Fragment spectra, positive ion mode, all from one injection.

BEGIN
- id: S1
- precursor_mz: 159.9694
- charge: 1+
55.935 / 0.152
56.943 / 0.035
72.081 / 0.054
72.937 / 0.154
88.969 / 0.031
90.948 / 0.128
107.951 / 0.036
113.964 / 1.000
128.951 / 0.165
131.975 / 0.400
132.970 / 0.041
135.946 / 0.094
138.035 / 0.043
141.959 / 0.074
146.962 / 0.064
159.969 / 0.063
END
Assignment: Likely inorganic or metal-containing ion. (p = 0.80). Retention time: 126 s.

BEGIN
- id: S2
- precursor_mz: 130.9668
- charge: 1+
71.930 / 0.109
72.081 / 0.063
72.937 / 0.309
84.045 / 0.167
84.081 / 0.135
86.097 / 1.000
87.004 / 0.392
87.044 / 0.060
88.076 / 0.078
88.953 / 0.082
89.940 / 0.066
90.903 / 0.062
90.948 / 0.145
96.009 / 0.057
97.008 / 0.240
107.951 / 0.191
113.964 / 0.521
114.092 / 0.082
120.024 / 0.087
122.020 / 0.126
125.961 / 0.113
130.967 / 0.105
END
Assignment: Likely iron adduct ion: FeC2H5NO2+. (p = 0.97). Retention time: 127 s.

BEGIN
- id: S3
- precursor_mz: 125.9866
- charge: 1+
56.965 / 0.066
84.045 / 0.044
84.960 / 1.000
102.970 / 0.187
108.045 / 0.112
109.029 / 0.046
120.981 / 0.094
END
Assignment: Likely calcium adduct ion: CaC3H4NO2+. (p = 0.65). Retention time: 127 s.

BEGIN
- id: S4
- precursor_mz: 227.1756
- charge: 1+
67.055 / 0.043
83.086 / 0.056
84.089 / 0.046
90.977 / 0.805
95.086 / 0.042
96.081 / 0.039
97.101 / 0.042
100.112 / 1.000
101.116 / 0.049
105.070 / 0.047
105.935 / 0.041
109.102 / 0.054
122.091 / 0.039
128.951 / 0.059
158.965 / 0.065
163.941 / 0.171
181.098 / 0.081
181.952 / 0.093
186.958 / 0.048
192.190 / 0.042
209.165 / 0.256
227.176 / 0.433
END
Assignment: Best ion formula, uncertain: C12H23N2O2+. (p = 0.81). Retention time: 129 s.
Candidates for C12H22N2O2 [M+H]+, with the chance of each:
  1,8-diazacyclotetradecane-2,7-dione, O=C1CCCCC(=O)NCCCCCCN1: 0.24
  something else: 0.76
Assigned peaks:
  67.055: C5H7+
  83.086: C6H11+
  95.086: C7H11+
  97.101: C7H13+
  100.112: C6H14N+
  105.070: C8H9+
  109.102: C8H13+
  209.165: C12H21N2O+ (H2O lost)
  227.176: C12H23N2O2+ precursor

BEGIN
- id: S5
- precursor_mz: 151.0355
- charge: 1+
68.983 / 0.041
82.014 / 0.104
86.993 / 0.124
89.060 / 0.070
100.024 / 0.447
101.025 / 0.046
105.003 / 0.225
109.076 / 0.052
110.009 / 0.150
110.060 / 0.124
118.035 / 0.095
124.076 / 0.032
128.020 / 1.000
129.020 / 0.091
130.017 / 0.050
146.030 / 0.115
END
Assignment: Likely magnesium adduct ion: MgC5H7N2O2+. (p = 0.79). Retention time: 130 s.

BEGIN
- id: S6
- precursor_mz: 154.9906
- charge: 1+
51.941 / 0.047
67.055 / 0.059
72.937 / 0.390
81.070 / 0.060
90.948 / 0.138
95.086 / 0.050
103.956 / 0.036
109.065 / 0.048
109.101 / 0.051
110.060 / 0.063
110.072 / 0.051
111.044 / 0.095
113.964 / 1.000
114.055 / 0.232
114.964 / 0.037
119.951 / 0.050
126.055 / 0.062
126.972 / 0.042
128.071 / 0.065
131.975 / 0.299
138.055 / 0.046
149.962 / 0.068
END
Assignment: Likely iron adduct ion: FeC4H7N2O+. (p = 0.97). Retention time: 132 s.

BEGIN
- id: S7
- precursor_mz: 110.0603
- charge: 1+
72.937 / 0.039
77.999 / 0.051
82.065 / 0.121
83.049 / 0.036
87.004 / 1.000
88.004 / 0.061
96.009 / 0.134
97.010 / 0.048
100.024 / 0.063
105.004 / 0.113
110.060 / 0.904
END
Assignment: Ion formula C6H8NO+; adduct and structure open. A better scan would help confirm this. Some main peaks are unassigned, so the spectrum may be mixed. Retention time: 134 s.

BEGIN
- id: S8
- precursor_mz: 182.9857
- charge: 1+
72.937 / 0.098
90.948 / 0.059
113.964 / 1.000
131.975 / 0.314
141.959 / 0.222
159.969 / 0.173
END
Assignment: Likely inorganic or metal-containing ion. (p = 0.80). Retention time: 134 s.

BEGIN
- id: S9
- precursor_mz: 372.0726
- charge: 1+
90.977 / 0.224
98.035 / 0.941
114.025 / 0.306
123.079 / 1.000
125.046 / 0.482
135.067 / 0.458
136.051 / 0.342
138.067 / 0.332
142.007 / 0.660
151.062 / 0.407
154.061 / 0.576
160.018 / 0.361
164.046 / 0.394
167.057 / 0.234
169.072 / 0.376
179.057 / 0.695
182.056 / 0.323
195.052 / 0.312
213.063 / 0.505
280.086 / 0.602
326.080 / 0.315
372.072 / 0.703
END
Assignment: Low-mass fragments fit 169.072 C6H9N4O2+, 167.057 C6H7N4O2+, 154.061 C6H8N3O2+, 151.062 C6H7N4O+, 138.067 C6H8N3O+, 135.067 C6H7N4+, 98.035 C3H4N3O+. Retention time: 138 s.

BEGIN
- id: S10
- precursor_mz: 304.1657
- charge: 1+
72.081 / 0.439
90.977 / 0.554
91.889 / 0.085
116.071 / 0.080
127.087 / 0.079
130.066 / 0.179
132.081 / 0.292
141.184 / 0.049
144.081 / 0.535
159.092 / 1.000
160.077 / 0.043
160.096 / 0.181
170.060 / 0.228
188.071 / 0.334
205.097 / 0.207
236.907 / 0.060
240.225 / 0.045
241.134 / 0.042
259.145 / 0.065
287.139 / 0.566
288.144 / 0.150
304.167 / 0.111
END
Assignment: [M+H]+ of C16H21N3O3; probably tryptophylvaline, CC(C)C(NC(=O)C(N)Cc1c[nH]c2ccccc12)C(=O)O or a near isomer. Class: Carboxylic acids and derivatives. (p = 0.72). Retention time: 138 s.
Candidates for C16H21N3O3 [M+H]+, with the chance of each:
  tryptophylvaline, CC(C)C(NC(=O)C(N)Cc1c[nH]c2ccccc12)C(=O)O: 0.72
  something else: 0.28
Assigned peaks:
  72.081: C4H10N+
  116.071: C5H10NO2+
  127.087: C6H11N2O+
  130.066: C9H8N+
  132.081: C9H10N+
  144.081: C10H10N+
  159.092: C10H11N2+
  160.077: C10H10NO+
  170.060: C11H8NO+
  188.071: C11H10NO2+
  205.097: C11H13N2O2+ (C5H9NO lost)
  241.134: C15H17N2O+ (CH5NO2 lost)
  259.145: C15H19N2O2+ (CH3NO lost)
  287.139: C16H19N2O3+ (NH3 lost)
  304.167: C16H22N3O3+ precursor

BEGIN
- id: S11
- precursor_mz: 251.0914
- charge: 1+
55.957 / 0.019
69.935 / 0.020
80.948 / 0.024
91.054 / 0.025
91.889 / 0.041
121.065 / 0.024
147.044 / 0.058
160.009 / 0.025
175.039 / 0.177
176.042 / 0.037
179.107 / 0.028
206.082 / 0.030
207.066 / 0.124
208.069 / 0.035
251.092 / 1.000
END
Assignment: Likely formula C13H14O5 ([M+H]+, ion C13H15O5+). (p = 0.71). Retention time: 140 s.
Candidates, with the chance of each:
  ethenyl (E)-3-(4-hydroxy-3,5-dimethoxyphenyl)prop-2-enoate, C=COC(=O)C=Cc1cc(OC)c(O)c(OC)c1 as [M+H]+: 0.13
  COc1cc(C=CC(=O)OCCO)cc(OC)c1O as [M+H-H2O]+: 0.09
  something else: 0.78
Assigned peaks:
  91.054: C7H7+
  121.065: C8H9O+
  147.044: C9H7O2+
  175.039: C10H7O3+ (C3H8O2 lost)
  179.107: C11H15O2+ (C2O3 lost)
  207.066: C11H11O4+ (C2H4O lost)
  251.092: C13H15O5+ precursor

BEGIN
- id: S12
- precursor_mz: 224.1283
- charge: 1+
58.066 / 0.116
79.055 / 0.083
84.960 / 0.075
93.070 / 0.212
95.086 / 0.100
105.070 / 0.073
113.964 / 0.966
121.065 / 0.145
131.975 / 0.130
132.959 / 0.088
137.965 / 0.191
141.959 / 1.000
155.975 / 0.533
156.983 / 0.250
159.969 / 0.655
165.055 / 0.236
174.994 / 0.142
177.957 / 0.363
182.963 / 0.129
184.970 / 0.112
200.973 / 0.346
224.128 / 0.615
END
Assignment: Ion formula C12H18NO3+; adduct and structure open. A better scan would help confirm this. Some main peaks are unassigned, so the spectrum may be mixed. Retention time: 140 s.

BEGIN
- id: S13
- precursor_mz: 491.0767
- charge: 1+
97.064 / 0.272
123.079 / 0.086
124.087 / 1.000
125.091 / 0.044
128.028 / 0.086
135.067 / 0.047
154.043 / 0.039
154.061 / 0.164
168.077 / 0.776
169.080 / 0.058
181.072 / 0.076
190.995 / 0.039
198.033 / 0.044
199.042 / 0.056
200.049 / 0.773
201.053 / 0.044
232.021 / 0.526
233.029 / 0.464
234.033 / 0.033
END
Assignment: Low-mass fragments fit 168.077 C7H10N3O2+, 154.061 C6H8N3O2+, 124.087 C6H10N3+. Retention time: 141 s.

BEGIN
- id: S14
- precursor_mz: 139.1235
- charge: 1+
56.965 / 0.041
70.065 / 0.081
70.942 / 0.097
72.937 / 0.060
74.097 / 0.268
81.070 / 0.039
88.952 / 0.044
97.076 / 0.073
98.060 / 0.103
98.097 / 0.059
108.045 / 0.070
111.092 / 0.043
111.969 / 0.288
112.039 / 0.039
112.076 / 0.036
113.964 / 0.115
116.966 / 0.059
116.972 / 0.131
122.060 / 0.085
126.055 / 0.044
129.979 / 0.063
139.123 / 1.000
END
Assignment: Best ion formula, uncertain: C8H15N2+. This spectrum alone may not be enough to confirm it. Retention time: 144 s.

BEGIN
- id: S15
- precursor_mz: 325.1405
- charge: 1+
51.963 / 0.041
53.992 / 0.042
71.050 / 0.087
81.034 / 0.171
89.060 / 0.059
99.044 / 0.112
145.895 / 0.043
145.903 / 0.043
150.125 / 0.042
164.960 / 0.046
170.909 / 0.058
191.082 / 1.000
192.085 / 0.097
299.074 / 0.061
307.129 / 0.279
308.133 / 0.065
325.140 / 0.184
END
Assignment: [M+H]+ of C15H20N2O6, probably Quinoxalinedione + 2Methyl +, Cc1cc2[nH]c(=O)c(=O)n(CC(O)C(O)C(O)CO)c2cc1C. (p = 0.80). Retention time: 144 s.
Candidates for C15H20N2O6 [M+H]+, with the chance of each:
  Quinoxalinedione + 2Methyl +, Cc1cc2[nH]c(=O)c(=O)n(CC(O)C(O)C(O)CO)c2cc1C: 0.80
  something else: 0.20
Assigned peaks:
  71.050: C4H7O+
  81.034: C5H5O+
  89.060: C4H9O2+
  99.044: C5H7O2+
  191.082: C10H11N2O2+ from *n1c(=O)c(=O)[nH]c2cc(C)c(C)cc21
  307.129: C15H19N2O5+ (H2O lost)
  325.140: C15H21N2O6+ precursor

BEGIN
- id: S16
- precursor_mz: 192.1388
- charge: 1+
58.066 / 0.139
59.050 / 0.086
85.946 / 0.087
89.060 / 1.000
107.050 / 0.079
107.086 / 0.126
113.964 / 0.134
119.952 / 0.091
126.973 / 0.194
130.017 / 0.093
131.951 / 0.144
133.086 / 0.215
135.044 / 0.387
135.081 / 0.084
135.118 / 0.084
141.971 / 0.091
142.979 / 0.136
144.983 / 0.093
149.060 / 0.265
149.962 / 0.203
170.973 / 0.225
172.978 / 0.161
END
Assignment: Ion formula C12H18NO+; adduct and structure open. A better scan would help confirm this. Some main peaks are unassigned, so the spectrum may be mixed. Retention time: 145 s.

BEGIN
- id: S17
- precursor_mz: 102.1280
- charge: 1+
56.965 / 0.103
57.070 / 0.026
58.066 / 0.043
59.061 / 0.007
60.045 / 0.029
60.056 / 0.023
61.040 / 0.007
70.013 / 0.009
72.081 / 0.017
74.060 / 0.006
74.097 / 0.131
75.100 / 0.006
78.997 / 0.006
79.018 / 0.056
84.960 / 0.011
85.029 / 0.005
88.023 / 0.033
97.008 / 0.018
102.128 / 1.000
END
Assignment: Tentatively Triethylamine, CCN(CC)CC (C6H15N, [M+H]+). Retention time: 145 s.

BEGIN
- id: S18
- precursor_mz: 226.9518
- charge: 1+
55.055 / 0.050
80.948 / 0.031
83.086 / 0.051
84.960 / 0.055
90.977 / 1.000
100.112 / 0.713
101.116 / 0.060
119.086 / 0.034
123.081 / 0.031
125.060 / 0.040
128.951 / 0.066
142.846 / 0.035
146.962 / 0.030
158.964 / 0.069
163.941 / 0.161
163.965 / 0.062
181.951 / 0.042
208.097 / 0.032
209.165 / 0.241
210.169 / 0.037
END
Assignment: Likely salt cluster ion: C3H3O6Na4+. (p = 0.97). Retention time: 145 s.

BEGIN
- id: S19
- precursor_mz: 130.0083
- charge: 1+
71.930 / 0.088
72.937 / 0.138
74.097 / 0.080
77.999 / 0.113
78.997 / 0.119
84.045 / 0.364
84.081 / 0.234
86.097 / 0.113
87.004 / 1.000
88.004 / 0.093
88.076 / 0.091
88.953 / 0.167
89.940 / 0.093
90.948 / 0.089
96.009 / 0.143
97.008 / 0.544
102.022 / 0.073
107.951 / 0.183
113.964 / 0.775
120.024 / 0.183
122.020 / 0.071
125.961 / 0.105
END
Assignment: No confident match or formula. Retention time: 147 s.

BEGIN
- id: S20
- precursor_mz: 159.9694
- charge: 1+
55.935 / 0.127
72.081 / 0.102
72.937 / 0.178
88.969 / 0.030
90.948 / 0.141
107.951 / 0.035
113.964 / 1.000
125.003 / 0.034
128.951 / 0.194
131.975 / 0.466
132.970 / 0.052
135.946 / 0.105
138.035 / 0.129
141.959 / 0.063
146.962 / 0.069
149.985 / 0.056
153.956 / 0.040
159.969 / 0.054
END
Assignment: Likely inorganic or metal-containing ion. (p = 0.80). Retention time: 148 s.

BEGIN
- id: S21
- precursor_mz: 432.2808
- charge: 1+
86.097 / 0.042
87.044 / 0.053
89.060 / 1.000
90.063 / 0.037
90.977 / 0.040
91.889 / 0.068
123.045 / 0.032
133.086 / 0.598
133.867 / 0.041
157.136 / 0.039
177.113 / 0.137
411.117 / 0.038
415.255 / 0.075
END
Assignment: [M+NH4]+ of C18H38O10, probably Nonaethylene glycol, OCCOCCOCCOCCOCCOCCOCCOCCOCCO. (p = 0.86). Retention time: 148 s.
Candidates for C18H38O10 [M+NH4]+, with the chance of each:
  Nonaethylene glycol, OCCOCCOCCOCCOCCOCCOCCOCCOCCO: 0.86
  something else: 0.14
Assigned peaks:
  87.044: C4H7O2+
  89.060: C4H9O2+ from *CCOCCO
  133.086: C6H13O3+ from *CCOCCOCCO
  177.113: C8H17O4+ from *CCOCCOCCOCCO
  415.255: C18H39O10+ (NH3 lost)

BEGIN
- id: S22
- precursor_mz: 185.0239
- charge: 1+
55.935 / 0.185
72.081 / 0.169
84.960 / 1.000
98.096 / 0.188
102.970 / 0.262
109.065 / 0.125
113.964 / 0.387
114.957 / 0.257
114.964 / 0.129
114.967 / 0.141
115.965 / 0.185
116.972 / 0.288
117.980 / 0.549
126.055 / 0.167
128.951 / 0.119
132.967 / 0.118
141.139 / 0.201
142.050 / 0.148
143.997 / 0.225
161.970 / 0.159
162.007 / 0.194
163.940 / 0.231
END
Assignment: Likely inorganic or metal-containing ion. (p = 0.80). Retention time: 149 s.

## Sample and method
Source: Homo sapiens
Mass spectrometer: Q Exactive
Preparation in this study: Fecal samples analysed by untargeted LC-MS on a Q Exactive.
Material: feces
Clinical group: inflammatory bowel disease
Dataset: IBD Stool Samples Metabolomics
